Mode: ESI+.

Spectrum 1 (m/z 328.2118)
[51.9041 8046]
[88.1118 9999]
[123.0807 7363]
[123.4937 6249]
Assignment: Composition C17H30NO5+; not identified further. This scan alone may not settle the call. Confidence 0.93. The spectrum may be mixed. tR 29.1 min. CE 30.
Peaks:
  123.0807 C8H11O+
  88.1118 C5H14N+

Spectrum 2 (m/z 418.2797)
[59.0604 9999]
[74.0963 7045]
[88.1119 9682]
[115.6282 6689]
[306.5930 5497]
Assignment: Ion formula probably C21H40NO7+. This scan alone may not settle the call. Much of the strong signal is not assigned to this ion. The spectrum may be mixed. tR 29.1 min. CE 30.

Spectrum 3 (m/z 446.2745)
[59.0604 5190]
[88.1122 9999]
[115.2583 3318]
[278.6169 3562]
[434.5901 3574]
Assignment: Ion formula probably C22H40NO8+. This scan alone may not settle the call. Much of the strong signal is not assigned to this ion. The spectrum may be mixed. tR 29.1 min. CE 30.

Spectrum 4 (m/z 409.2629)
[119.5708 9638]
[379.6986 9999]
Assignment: Ion formula probably C19H38NO8+. What was isolated is the M+1 isotope of that ion. The spectrum may be mixed. tR 29.1 min. CE 30.

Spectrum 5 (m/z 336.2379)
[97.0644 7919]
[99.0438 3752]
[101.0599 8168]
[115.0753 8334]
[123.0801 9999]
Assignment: Ion formula probably C16H34NO6+. Confidence 0.84. The spectrum may be mixed. tR 29.1 min. CE 30.
Peaks:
  123.0801 C8H11O+
  115.0753 C6H11O2+
  101.0599 C5H9O2+
  99.0438 C5H7O2+
  97.0644 C6H9O+

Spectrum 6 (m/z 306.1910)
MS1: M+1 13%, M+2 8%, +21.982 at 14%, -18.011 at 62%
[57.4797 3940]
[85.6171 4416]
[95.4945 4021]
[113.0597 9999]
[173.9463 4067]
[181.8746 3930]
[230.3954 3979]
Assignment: Ion formula probably C14H28NO6+. Much of the strong signal is not assigned to this ion. tR 29.1 min. CE 30.

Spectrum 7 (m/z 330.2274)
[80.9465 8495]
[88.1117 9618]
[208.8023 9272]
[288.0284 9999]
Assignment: Composition C17H32NO5+; not identified further. This scan alone may not settle the call. Much of the strong signal is not assigned to this ion. The spectrum may be mixed. tR 29.1 min. CE 30.

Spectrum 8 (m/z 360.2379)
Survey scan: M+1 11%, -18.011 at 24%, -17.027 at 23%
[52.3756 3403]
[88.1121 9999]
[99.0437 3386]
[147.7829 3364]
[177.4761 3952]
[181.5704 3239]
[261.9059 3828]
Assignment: Ion formula probably C18H34NO6+. Much of the strong signal is not assigned to this ion. tR 29.1 min. CE 30.

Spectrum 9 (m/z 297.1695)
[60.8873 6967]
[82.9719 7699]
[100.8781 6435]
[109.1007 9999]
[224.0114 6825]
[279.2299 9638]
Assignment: Ion formula probably C16H25O5+. This scan alone may not settle the call. Much of the strong signal is not assigned to this ion. The spectrum may be mixed. tR 29.1 min. CE 30.

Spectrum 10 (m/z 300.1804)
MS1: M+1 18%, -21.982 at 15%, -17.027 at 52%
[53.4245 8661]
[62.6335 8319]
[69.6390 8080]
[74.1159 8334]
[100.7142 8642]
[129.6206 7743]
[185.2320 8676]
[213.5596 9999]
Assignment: Ion formula probably C15H26NO5+. This scan alone may not settle the call. Much of the strong signal is not assigned to this ion. tR 29.1 min. CE 30.

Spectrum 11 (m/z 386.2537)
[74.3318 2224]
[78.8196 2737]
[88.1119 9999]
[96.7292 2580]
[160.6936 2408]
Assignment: Ion formula probably C20H36NO6+. This scan alone may not settle the call. Confidence 0.88. The spectrum may be mixed. tR 29.1 min. CE 30.

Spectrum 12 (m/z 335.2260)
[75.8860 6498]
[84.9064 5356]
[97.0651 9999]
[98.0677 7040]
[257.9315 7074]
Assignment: Ion formula probably C16H32NO6+. What was isolated is the M+1 isotope of that ion. The spectrum may be mixed. tR 29.1 min. CE 30.

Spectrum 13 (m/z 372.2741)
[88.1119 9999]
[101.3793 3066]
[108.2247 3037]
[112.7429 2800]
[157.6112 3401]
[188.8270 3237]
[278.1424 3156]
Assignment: Composition C20H38NO5+; not identified further. This scan alone may not settle the call. Much of the strong signal is not assigned to this ion. The spectrum may be mixed. tR 29.1 min. CE 30.

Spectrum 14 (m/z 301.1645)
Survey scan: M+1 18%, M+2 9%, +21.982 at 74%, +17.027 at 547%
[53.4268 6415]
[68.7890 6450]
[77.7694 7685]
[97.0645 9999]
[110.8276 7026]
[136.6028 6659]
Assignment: Composition C15H25O6+; not identified further. This ion alone may not settle the call. Much of the strong signal is not assigned to this ion. tR 29.1 min. CE 30.

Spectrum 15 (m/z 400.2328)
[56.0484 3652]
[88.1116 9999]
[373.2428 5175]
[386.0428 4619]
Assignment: Ion formula probably C20H34NO7+. This scan alone may not settle the call. Confidence 0.75. The spectrum may be mixed. tR 29.1 min. CE 30.
Candidates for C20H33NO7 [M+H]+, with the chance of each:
  0.19 candoxatrilat, COCCOCC(CC1(C(=O)NC2CCC(C(=O)O)CC2)CCCC1)C(=O)O
  0.81 none of these
Peaks:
  88.1116 C5H14N+
  56.0484 C3H6N+

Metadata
MS platform: Thermo Orbitrap ID-X Tribrid
Run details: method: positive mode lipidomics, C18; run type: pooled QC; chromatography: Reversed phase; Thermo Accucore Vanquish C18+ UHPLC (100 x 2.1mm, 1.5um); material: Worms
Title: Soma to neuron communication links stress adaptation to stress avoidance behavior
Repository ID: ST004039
